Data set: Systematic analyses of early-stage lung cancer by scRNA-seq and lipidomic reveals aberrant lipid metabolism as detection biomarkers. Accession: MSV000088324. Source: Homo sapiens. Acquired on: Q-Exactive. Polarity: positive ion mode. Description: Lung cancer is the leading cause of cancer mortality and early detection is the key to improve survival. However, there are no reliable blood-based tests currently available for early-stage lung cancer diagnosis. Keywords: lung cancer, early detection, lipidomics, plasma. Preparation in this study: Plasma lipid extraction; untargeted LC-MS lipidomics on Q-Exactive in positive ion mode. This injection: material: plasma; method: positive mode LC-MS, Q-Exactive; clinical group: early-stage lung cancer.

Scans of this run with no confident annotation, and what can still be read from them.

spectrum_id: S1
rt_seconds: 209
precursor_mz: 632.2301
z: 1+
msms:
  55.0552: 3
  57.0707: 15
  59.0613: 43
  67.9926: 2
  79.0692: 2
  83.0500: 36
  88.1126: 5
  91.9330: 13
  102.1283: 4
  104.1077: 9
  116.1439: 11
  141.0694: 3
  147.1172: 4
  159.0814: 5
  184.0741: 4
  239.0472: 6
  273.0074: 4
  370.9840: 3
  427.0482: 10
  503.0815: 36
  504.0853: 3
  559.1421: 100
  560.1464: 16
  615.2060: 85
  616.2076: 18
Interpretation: Precursor loses NH3 to 615.2060. Low-mass fragments fit 116.1439 C7H18N+, 104.1077 C5H14NO+, 59.0613 C2H7N2+, 57.0707 C4H9+. Tentative formulas, best first: C30H38N3O10S+, score 0.09.

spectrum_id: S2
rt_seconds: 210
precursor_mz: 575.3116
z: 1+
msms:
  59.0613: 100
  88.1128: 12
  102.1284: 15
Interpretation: Ion formula probably C30H49NaO7P+. This ion alone may not settle the call. Much of the strong signal is not assigned to this ion.

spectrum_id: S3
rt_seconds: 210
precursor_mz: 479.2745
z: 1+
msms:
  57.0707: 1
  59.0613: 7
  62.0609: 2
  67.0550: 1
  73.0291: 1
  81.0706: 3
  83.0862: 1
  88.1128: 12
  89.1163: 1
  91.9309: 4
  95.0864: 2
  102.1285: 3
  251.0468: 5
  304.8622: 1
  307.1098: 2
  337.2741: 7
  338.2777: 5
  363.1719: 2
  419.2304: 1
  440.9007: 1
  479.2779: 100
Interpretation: Low-mass fragments fit 102.1285 C6H16N+, 95.0864 C7H11+, 88.1128 C5H14N+, 83.0862 C6H11+, 81.0706 C6H9+, 73.0291 C3H5O2+, 67.0550 C5H7+, 62.0609 C2H8NO+, 59.0613 C2H7N2+, 57.0707 C4H9+.

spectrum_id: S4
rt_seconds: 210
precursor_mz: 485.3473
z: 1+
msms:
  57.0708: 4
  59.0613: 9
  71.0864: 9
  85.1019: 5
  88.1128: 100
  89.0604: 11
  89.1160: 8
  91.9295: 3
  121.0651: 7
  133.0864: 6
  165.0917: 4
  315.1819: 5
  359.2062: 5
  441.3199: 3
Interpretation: The ion is C27H49O7+. Much of the strong signal is not assigned to this ion.

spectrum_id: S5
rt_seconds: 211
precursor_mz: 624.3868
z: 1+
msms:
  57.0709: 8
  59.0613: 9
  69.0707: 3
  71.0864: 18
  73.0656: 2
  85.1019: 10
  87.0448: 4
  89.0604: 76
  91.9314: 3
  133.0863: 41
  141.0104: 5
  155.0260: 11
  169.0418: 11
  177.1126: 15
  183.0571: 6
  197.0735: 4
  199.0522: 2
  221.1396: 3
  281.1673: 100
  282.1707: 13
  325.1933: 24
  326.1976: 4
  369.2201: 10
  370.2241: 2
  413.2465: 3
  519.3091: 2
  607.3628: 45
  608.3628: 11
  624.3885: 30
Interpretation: Precursor loses NH3 to 607.3628. Low-mass fragments fit 89.0604 C4H9O2+, 85.1019 C6H13+, 71.0864 C5H11+, 59.0613 C2H7N2+, 57.0709 C4H9+. Often a marker: 89.0604 (polyethylene glycol unit); isomers are possible.

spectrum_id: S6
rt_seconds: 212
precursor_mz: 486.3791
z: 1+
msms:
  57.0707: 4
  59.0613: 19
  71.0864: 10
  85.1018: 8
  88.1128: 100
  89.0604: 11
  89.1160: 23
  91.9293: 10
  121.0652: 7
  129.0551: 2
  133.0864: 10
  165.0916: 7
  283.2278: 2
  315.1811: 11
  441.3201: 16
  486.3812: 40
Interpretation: Ion formula probably C27H52NO6+.
Assigned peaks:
- 71.0864 C5H11+
- 85.1018 C6H13+
- 121.0652 C8H9O+
- 165.0916 C10H13O2+
- 315.1811 C16H27O6+
- 441.3201 C25H45O6+
- 486.3812 C27H52NO6+ precursor

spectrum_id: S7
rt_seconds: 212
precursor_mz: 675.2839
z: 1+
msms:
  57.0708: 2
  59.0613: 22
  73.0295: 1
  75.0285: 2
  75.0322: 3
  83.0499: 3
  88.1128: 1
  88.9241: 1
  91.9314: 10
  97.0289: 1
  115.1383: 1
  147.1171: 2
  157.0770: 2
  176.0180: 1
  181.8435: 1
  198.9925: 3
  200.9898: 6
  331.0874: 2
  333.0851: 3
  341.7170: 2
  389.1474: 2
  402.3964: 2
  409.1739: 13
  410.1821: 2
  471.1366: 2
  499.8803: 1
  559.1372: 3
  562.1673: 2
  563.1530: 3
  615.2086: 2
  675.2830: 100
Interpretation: Ion formula probably C33H50NaO9P2+. This ion alone may not settle the call.

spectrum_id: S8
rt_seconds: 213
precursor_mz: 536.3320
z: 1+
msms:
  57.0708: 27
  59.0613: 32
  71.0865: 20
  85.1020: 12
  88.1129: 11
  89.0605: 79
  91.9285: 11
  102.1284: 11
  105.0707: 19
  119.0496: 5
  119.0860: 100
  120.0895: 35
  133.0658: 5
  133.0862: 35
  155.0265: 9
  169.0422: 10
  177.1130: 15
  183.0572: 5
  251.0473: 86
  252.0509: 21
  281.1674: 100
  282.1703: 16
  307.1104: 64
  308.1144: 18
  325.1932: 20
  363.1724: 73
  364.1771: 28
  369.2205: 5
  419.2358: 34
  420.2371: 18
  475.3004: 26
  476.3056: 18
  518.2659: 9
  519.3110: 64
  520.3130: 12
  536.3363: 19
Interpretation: Low-mass fragments fit 119.0860 C9H11+, 105.0707 C8H9+, 102.1284 C6H16N+, 89.0605 C4H9O2+, 88.1129 C5H14N+, 85.1020 C6H13+, 71.0865 C5H11+, 59.0613 C2H7N2+, 57.0708 C4H9+. Often a marker: 89.0605 (polyethylene glycol unit); isomers are possible.

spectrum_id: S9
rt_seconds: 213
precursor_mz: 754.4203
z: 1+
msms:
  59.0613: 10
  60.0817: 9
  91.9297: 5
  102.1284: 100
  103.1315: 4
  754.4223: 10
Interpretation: Low-mass fragments fit 102.1284 C6H16N+, 60.0817 C3H10N+, 59.0613 C2H7N2+.

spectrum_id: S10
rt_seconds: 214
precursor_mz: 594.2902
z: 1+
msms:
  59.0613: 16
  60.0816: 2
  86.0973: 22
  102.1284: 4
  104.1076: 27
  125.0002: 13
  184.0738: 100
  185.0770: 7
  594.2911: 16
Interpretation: Low-mass fragments fit 104.1076 C5H14NO+, 86.0973 C5H12N+, 59.0613 C2H7N2+. Often a marker: 104.1076 (choline); isomers are possible.

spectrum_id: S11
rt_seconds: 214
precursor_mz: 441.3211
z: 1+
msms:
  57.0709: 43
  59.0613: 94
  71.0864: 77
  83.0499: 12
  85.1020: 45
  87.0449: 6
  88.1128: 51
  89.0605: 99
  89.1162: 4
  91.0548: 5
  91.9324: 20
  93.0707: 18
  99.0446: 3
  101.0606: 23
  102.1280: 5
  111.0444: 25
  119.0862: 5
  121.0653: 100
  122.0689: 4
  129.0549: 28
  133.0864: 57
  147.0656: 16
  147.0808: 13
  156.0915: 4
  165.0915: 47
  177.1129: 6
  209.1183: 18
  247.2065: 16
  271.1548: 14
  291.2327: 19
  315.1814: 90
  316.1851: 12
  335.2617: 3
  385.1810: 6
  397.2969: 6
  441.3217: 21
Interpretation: Tentatively CCCCCCC(C)(C)c1ccc(OCCOCCOCCOCCOCCO)cc1 or a related isomer (C25H44O6, [M+H]+).
Assigned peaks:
- 57.0709 C4H9+
- 71.0864 C5H11+
- 83.0499 C5H7O+
- 85.1020 C6H13+
- 87.0449 C4H7O2+
- 91.0548 C7H7+
- 93.0707 C7H9+
- 101.0606 C5H9O2+
- 111.0444 C6H7O2+
- 119.0862 C9H11+
- 121.0653 C8H9O+
- 129.0549 C6H9O3+
- 147.0656 C6H11O4+
- 147.0808 C10H11O+
- 165.0915 C10H13O2+
- 209.1183 C12H17O3+
- 247.2065 C17H27O+
- 271.1548 C14H23O5+
- 291.2327 C19H31O2+
- 315.1814 C16H27O6+
- 397.2969 C23H41O5+
- 441.3217 C25H45O6+ precursor
Possible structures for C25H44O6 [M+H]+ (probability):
- 0.19 CCCCCCC(C)(C)c1ccc(OCCOCCOCCOCCOCCO)cc1
- 0.13 CCCCCCCCCc1ccc(OCCOCCOCCOCCOCCO)cc1
- 0.68 not listed

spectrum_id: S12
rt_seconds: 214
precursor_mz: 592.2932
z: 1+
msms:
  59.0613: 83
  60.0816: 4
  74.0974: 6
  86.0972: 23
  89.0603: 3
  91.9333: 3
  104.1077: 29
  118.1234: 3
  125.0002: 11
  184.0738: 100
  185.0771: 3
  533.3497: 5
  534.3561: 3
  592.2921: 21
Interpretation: Low-mass fragments fit 104.1077 C5H14NO+, 86.0972 C5H12N+, 74.0974 C4H12N+, 59.0613 C2H7N2+. Often a marker: 104.1077 (choline); isomers are possible.

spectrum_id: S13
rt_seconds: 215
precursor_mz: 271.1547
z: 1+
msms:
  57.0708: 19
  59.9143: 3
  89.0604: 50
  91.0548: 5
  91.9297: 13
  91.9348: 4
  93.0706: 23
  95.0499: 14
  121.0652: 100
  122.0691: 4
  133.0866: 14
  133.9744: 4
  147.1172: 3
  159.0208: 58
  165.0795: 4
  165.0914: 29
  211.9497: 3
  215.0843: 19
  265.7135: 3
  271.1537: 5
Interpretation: [M+H]+ of C14H22O5; best candidate, uncertain: 2-[2-[2-(2-phenoxyethoxy)ethoxy]ethoxy]ethanol, OCCOCCOCCOCCOc1ccccc1. Likely class: Phenol ethers.
Assigned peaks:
- 57.0708 C4H9+
- 89.0604 C4H9O2+
- 91.0548 C7H7+
- 93.0706 C7H9+
- 95.0499 C6H7O+
- 121.0652 C8H9O+
- 133.0866 C6H13O3+
- 165.0914 C10H13O2+
- 271.1537 C14H23O5+ precursor
Possible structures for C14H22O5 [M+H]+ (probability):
- 0.70 2-[2-[2-(2-phenoxyethoxy)ethoxy]ethoxy]ethanol, OCCOCCOCCOCCOc1ccccc1
- 0.30 not listed

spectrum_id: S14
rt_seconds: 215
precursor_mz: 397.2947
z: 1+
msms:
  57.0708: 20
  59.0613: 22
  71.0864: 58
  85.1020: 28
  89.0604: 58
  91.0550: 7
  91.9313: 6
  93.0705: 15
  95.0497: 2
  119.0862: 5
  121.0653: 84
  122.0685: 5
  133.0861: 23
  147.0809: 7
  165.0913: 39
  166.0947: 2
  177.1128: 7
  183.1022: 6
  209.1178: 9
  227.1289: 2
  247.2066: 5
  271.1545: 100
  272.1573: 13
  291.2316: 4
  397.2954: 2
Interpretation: Tentatively nonoxynol 4, CCCCCCCCCc1ccc(OCCOCCOCCOCCO)cc1 or a related isomer (C23H40O5, [M+H]+). Likely class: Phenol ethers.
Assigned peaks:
- 57.0708 C4H9+
- 71.0864 C5H11+
- 85.1020 C6H13+
- 91.0550 C7H7+
- 93.0705 C7H9+
- 119.0862 C9H11+
- 121.0653 C8H9O+
- 147.0809 C10H11O+
- 165.0913 C10H13O2+
- 183.1022 C10H15O3+
- 209.1178 C12H17O3+
- 247.2066 C17H27O+
- 271.1545 C14H23O5+
- 291.2316 C19H31O2+
- 397.2954 C23H41O5+ precursor
Possible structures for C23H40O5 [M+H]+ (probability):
- 0.08 CCCCCCC(C)(C)c1ccc(OCCOCCOCCOCCO)cc1
- 0.07 nonoxynol 4, CCCCCCCCCc1ccc(OCCOCCOCCOCCO)cc1
- 0.85 not listed

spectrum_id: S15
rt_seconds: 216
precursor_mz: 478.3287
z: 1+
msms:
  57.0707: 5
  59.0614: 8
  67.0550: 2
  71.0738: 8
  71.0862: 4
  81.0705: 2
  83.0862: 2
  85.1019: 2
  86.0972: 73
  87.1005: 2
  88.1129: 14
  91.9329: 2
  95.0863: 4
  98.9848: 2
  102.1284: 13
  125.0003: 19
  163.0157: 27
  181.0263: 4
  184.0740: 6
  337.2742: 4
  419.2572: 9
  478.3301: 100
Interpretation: Likely the lipid LPC 16:0 (C24H50NO7P, [M+H-H2O]+).
Assigned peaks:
- 57.0707 C4H9+
- 71.0862 C5H11+
- 86.0972 C5H12N+
- 88.1129 C5H14N+
- 95.0863 C7H11+
- 102.1284 C6H16N+
- 125.0003 C2H6O4P+
- 163.0157 C5H8O4P+
- 181.0263 C5H10O5P+
- 184.0740 C5H15NO4P+
- 337.2742 C21H37O3+
- 419.2572 C21H40O6P+
- 478.3301 C24H49NO6P+ precursor

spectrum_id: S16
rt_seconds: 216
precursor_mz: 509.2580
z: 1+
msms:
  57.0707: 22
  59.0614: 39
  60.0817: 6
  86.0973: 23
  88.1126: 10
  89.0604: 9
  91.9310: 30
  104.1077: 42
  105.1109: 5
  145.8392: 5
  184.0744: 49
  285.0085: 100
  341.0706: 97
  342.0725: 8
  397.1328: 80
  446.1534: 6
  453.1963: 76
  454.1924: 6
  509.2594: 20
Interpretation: Precursor loses C4H8 to 453.1963. Low-mass fragments fit 104.1077 C5H14NO+, 89.0604 C4H9O2+, 88.1126 C5H14N+, 86.0973 C5H12N+, 60.0817 C3H10N+, 59.0614 C2H7N2+, 57.0707 C4H9+. Often a marker: 104.1077 (choline); isomers are possible.
